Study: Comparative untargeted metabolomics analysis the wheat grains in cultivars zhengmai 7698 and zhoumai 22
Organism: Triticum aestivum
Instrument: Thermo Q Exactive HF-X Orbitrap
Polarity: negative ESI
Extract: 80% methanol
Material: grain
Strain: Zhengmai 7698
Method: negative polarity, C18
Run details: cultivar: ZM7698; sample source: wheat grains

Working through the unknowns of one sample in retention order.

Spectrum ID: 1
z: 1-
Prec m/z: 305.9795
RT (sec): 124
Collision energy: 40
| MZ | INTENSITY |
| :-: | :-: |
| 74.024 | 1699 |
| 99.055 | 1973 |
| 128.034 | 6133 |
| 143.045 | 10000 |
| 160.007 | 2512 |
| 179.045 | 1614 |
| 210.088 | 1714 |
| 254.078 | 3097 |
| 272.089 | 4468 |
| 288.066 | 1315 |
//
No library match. Formula: undetermined. The spectrum may be mixed.

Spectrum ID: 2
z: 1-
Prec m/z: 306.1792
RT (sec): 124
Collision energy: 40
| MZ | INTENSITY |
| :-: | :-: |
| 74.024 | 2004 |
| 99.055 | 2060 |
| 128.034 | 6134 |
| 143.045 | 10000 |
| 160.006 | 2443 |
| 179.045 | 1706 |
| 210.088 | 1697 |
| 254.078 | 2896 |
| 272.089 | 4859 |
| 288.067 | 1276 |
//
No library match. Formula: undetermined. The spectrum may be mixed.

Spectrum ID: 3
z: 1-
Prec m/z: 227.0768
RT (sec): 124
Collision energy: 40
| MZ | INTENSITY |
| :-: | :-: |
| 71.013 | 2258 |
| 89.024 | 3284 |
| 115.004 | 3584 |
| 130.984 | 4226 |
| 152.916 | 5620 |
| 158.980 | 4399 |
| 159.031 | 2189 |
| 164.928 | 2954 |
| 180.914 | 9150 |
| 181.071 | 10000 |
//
The ion is C7H15O8-. The spectrum may be mixed.

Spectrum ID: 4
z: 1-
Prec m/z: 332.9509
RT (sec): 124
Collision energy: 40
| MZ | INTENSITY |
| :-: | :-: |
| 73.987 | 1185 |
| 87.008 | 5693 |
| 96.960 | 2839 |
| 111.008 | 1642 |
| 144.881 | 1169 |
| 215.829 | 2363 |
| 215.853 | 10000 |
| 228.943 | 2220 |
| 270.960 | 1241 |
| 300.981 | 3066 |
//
Reads as inorganic or metal-containing ion. Estimated probability 0.65. The spectrum may be mixed.

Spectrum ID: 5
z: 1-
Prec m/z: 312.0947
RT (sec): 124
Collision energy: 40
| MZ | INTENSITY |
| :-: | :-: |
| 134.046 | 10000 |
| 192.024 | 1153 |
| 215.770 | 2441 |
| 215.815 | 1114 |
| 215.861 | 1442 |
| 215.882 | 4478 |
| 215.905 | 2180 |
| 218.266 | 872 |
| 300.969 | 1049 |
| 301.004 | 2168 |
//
Tentative composition C11H14N5O6-. Much of the strong signal is not assigned to this ion.

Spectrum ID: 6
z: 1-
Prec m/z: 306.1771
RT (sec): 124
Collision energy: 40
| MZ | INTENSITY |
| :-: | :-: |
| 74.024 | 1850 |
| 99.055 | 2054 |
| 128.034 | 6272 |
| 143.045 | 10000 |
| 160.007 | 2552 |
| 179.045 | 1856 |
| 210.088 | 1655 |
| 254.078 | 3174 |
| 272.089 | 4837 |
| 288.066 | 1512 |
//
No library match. Formula: undetermined. The spectrum may be mixed.

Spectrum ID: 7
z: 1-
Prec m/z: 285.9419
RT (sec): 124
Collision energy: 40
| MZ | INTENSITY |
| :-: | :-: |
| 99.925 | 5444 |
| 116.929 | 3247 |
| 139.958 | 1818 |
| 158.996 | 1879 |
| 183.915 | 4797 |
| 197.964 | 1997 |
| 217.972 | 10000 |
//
Reads as inorganic or metal-containing ion. Estimated probability 0.65.

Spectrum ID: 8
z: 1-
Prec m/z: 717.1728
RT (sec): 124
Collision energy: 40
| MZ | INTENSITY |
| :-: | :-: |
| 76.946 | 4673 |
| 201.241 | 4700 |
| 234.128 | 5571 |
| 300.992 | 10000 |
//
Tentative composition C24H36F3O21-. This ion alone may not settle the call.
